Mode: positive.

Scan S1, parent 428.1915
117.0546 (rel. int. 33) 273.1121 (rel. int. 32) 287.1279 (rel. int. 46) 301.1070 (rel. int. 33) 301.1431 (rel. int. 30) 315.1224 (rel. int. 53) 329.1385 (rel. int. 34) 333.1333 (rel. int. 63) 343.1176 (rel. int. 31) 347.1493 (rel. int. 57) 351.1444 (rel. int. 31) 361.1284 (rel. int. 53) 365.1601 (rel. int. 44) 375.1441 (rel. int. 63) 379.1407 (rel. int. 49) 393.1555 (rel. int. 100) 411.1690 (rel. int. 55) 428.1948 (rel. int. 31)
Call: Fragments with one fitting formula: 117.0546 C5H9O3+. Retention 324 s.

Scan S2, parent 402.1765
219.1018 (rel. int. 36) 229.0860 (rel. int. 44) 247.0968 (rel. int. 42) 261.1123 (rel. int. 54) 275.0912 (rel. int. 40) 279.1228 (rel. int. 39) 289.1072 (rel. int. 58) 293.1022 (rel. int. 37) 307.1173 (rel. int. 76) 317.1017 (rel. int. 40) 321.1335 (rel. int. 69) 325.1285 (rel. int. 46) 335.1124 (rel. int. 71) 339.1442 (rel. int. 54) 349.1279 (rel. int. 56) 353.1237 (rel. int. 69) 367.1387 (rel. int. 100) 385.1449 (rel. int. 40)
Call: Unassigned. Retention 326 s.

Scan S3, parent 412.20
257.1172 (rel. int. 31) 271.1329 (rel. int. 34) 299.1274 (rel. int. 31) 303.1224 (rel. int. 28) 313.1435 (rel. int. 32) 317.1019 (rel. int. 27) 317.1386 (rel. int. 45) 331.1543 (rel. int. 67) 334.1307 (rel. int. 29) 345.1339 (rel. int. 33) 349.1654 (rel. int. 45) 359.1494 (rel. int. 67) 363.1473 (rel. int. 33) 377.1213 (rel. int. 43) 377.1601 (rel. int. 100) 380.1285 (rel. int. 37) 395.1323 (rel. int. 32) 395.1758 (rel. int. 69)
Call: Not annotated. Retention 328 s.

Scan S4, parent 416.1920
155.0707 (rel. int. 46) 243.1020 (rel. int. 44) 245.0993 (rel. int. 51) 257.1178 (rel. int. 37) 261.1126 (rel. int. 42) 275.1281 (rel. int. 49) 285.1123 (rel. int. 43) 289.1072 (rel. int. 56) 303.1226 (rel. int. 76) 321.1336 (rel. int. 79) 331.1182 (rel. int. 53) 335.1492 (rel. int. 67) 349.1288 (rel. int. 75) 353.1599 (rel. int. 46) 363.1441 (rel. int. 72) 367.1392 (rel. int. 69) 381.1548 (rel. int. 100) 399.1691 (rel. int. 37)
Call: Fragments with one fitting formula: 155.0707 C8H11O3+. Retention 335 s.

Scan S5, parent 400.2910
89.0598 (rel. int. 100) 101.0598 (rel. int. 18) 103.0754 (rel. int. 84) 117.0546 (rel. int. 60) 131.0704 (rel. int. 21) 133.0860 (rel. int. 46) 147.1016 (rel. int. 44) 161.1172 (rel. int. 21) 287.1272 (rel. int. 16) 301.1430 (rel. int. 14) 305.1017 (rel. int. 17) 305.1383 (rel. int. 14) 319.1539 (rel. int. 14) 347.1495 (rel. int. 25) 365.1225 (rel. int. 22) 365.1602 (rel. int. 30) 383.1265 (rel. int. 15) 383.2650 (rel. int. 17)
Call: Fragments with one fitting formula: 161.1172 C8H17O3+, 147.1016 C7H15O3+, 133.0860 C6H13O3+, 131.0704 C6H11O3+, 117.0546 C5H9O3+, 103.0754 C5H11O2+, 101.0598 C5H9O2+, 89.0598 C4H9O2+. Commonly read as 133.0860 (polyethylene glycol unit), 89.0598 (polyethylene glycol unit), though other structures fit. Retention 311 s.

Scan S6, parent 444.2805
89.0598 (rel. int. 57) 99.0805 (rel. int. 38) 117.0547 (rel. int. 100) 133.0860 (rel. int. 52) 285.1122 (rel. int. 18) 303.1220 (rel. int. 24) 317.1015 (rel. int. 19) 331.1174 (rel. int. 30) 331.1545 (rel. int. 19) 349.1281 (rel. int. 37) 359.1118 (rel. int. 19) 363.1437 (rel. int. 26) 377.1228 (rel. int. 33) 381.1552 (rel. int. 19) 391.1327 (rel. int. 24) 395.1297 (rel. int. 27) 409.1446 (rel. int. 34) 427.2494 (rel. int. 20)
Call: Fragments with one fitting formula: 133.0860 C6H13O3+, 117.0547 C5H9O3+, 99.0805 C6H11O+, 89.0598 C4H9O2+. Commonly read as 133.0860 (polyethylene glycol unit), 89.0598 (polyethylene glycol unit), though other structures fit. Retention 336 s.

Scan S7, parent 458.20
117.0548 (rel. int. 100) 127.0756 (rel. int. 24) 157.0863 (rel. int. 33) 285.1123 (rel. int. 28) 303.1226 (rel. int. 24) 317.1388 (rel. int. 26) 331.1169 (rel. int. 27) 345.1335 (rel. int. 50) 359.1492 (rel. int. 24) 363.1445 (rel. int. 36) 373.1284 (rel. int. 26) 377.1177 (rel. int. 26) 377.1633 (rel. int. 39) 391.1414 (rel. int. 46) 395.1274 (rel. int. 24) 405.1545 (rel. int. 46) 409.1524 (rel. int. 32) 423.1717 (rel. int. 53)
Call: Fragments with one fitting formula: 157.0863 C8H13O3+, 127.0756 C7H11O2+, 117.0548 C5H9O3+. Retention 319 s.

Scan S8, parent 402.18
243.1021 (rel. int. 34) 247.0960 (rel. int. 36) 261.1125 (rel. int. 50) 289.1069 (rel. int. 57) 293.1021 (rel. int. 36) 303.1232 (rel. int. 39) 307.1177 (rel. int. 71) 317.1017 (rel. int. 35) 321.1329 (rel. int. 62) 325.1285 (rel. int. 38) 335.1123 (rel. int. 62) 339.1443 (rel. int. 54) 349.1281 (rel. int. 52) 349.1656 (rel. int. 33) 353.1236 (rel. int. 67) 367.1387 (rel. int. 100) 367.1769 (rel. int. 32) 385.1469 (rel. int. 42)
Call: Likely metal adduct ion. Confidence 0.70. Retention 312 s.

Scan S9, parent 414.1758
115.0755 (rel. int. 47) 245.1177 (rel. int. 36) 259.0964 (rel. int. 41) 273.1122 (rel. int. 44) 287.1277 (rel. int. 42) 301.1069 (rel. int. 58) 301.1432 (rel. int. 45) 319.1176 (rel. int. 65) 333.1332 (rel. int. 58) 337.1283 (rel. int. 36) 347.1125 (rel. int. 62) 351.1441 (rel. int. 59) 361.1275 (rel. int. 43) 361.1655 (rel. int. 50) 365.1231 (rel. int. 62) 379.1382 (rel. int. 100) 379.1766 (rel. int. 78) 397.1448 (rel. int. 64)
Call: Fragments with one fitting formula: 115.0755 C6H11O2+. Retention 329 s.

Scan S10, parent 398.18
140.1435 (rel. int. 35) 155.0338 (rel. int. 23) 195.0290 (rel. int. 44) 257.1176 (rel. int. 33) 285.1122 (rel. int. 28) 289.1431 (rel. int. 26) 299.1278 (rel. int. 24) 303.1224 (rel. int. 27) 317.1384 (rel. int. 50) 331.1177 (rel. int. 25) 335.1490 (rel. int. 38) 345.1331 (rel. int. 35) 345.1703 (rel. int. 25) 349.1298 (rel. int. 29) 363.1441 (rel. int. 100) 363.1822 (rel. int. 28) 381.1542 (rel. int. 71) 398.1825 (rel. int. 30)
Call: Fragments with one fitting formula: 155.0338 C7H7O4+, 140.1435 C9H18N+. Retention 316 s.

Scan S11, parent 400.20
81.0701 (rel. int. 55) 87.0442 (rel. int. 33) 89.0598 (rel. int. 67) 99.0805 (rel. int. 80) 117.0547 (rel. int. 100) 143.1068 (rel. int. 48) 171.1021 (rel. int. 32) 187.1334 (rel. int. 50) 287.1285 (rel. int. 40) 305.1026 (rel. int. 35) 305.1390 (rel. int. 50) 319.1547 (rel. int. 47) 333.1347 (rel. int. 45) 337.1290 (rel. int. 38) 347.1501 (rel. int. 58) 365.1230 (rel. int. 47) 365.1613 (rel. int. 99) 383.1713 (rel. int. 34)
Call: Fragments with one fitting formula: 171.1021 C9H15O3+, 143.1068 C8H15O2+, 117.0547 C5H9O3+, 99.0805 C6H11O+, 89.0598 C4H9O2+, 87.0442 C4H7O2+, 81.0701 C6H9+. Commonly read as 89.0598 (polyethylene glycol unit), though other structures fit. Retention 328 s.

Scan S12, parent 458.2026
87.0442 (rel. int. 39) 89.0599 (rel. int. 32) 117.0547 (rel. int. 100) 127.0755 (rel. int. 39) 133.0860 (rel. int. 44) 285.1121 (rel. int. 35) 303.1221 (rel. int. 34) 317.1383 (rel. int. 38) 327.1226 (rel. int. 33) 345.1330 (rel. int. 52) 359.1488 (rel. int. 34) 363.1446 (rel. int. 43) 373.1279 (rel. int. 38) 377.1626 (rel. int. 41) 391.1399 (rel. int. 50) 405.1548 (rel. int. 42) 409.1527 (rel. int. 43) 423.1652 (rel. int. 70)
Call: Fragments with one fitting formula: 133.0860 C6H13O3+, 127.0755 C7H11O2+, 117.0547 C5H9O3+, 89.0599 C4H9O2+, 87.0442 C4H7O2+. Commonly read as 133.0860 (polyethylene glycol unit), 89.0599 (polyethylene glycol unit), though other structures fit. Retention 331 s.

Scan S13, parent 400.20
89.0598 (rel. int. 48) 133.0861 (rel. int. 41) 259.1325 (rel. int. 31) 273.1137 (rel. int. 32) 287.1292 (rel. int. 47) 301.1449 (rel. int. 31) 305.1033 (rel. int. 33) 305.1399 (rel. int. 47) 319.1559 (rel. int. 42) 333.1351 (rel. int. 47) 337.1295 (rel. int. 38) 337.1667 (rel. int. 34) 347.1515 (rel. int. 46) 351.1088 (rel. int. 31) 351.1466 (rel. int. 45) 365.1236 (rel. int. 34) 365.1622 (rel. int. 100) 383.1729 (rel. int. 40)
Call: Fragments with one fitting formula: 133.0861 C6H13O3+, 89.0598 C4H9O2+. Commonly read as 133.0861 (polyethylene glycol unit), 89.0598 (polyethylene glycol unit), though other structures fit. Retention 338 s.

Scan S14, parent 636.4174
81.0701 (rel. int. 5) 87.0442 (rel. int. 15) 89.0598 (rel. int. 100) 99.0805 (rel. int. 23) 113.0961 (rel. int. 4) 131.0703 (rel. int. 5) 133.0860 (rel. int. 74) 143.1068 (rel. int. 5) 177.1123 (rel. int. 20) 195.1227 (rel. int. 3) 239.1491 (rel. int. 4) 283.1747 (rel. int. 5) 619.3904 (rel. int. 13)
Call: Fragments with one fitting formula: 133.0860 C6H13O3+, 99.0805 C6H11O+, 89.0598 C4H9O2+, 87.0442 C4H7O2+, 81.0701 C6H9+. Commonly read as 133.0860 (polyethylene glycol unit), 89.0598 (polyethylene glycol unit), though other structures fit. Retention 328 s.

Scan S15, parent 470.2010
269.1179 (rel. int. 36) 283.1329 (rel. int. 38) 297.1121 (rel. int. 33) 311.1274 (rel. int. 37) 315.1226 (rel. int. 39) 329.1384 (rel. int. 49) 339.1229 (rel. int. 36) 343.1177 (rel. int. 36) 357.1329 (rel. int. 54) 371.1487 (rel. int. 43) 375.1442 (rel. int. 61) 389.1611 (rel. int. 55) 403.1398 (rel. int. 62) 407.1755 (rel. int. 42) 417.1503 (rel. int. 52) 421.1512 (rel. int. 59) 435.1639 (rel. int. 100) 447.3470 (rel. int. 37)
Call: Not annotated. Retention 336 s.

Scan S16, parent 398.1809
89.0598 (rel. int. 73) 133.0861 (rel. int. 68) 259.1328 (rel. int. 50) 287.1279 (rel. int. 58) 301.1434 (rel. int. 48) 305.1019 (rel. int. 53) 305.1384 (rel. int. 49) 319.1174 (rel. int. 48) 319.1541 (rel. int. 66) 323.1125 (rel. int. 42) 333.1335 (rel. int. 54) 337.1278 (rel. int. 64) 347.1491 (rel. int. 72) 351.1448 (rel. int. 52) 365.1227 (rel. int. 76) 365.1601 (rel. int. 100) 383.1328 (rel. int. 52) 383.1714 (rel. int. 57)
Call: Fragments with one fitting formula: 133.0861 C6H13O3+, 89.0598 C4H9O2+. Commonly read as 133.0861 (polyethylene glycol unit), 89.0598 (polyethylene glycol unit), though other structures fit. Retention 322 s.

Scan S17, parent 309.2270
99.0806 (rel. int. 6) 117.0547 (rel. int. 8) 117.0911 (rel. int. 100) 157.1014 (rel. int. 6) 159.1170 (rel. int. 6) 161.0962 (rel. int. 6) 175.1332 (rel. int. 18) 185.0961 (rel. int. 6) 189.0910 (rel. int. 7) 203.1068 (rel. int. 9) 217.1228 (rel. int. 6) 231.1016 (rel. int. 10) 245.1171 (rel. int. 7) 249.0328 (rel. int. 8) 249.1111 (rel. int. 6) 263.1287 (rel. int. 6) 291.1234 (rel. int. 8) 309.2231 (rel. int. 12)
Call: Fragments with one fitting formula: 117.0911 C6H13O2+, 99.0806 C6H11O+. Retention 323 s.

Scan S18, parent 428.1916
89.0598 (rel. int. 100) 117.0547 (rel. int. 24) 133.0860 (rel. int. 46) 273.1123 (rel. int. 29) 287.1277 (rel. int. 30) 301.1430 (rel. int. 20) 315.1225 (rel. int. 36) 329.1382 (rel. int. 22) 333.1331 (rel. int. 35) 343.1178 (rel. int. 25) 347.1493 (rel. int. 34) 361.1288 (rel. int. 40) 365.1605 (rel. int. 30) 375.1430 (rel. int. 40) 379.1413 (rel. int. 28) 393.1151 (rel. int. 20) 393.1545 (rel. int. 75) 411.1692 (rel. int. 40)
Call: Fragments with one fitting formula: 133.0860 C6H13O3+, 117.0547 C5H9O3+, 89.0598 C4H9O2+. Commonly read as 133.0860 (polyethylene glycol unit), 89.0598 (polyethylene glycol unit), though other structures fit. Retention 317 s.

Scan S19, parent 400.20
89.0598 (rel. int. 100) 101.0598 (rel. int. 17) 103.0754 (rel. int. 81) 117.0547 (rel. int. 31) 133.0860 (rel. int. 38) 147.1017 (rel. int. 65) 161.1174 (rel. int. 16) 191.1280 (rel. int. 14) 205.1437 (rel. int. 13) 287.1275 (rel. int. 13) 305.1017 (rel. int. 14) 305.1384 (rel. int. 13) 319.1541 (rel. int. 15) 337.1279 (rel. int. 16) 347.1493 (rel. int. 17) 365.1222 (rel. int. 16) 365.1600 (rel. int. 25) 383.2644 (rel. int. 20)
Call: Fragments with one fitting formula: 161.1174 C8H17O3+, 147.1017 C7H15O3+, 133.0860 C6H13O3+, 117.0547 C5H9O3+, 103.0754 C5H11O2+, 101.0598 C5H9O2+, 89.0598 C4H9O2+. Commonly read as 133.0860 (polyethylene glycol unit), 89.0598 (polyethylene glycol unit), though other structures fit. Retention 313 s.

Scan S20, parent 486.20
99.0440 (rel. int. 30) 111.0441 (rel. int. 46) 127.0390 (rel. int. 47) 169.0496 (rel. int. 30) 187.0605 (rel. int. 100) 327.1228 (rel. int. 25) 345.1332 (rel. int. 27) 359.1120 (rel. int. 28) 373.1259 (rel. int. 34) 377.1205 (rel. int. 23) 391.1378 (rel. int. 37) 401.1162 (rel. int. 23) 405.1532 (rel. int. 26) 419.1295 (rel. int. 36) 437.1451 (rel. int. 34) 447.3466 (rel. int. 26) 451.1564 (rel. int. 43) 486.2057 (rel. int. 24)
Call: Fragments with one fitting formula: 169.0496 C8H9O4+, 127.0390 C6H7O3+, 111.0441 C6H7O2+, 99.0440 C5H7O2+. Retention 333 s.

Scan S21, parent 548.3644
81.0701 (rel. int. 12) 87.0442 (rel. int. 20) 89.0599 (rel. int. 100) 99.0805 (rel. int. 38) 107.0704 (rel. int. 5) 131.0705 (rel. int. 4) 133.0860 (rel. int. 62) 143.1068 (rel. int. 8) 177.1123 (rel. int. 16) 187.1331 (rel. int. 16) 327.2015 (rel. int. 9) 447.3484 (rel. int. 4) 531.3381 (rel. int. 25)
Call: Fragments with one fitting formula: 143.1068 C8H15O2+, 133.0860 C6H13O3+, 107.0704 C4H11O3+, 99.0805 C6H11O+, 89.0599 C4H9O2+, 87.0442 C4H7O2+, 81.0701 C6H9+. Commonly read as 133.0860 (polyethylene glycol unit), 89.0599 (polyethylene glycol unit), though other structures fit. Retention 309 s.

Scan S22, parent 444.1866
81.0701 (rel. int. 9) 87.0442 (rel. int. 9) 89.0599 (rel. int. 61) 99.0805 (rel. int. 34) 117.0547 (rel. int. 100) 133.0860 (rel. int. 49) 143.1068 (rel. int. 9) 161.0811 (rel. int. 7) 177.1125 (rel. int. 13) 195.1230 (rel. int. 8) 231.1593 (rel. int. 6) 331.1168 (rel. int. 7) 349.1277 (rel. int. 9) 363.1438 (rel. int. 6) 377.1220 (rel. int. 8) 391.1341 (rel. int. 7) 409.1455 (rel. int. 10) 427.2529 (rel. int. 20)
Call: Fragments with one fitting formula: 161.0811 C7H13O4+, 143.1068 C8H15O2+, 133.0860 C6H13O3+, 117.0547 C5H9O3+, 99.0805 C6H11O+, 89.0599 C4H9O2+, 87.0442 C4H7O2+, 81.0701 C6H9+. Commonly read as 133.0860 (polyethylene glycol unit), 89.0599 (polyethylene glycol unit), though other structures fit. Retention 334 s.

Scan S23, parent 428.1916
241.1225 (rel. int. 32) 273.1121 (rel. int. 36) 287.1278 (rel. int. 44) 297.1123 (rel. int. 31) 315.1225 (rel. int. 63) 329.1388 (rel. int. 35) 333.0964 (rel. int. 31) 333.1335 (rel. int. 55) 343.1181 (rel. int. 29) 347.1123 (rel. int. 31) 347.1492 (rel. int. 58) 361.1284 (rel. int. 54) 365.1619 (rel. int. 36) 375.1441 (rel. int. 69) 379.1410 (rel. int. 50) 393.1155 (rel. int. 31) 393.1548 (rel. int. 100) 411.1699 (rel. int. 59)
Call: Unknown. Retention 310 s.

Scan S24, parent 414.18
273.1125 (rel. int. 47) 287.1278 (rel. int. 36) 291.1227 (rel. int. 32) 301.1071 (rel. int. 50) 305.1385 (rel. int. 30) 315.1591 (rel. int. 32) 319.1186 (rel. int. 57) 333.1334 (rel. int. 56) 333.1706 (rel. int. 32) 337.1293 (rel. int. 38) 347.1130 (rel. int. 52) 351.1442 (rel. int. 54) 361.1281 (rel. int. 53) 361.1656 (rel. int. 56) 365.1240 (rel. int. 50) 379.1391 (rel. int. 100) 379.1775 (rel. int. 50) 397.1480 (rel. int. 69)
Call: Likely metal adduct ion. A better scan would help confirm this. Confidence 0.73. Retention 314 s.

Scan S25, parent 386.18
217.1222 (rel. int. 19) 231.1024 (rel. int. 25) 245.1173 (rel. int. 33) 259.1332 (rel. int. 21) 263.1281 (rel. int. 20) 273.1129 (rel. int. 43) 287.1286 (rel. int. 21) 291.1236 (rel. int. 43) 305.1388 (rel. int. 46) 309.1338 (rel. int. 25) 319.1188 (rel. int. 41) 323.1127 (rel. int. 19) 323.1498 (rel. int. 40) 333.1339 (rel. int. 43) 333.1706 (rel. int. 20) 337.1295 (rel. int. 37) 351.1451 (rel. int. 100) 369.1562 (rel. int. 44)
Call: Not annotated. Retention 320 s.

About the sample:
Source given for the study: environmental samples
Acquired on: Q Exactive
Run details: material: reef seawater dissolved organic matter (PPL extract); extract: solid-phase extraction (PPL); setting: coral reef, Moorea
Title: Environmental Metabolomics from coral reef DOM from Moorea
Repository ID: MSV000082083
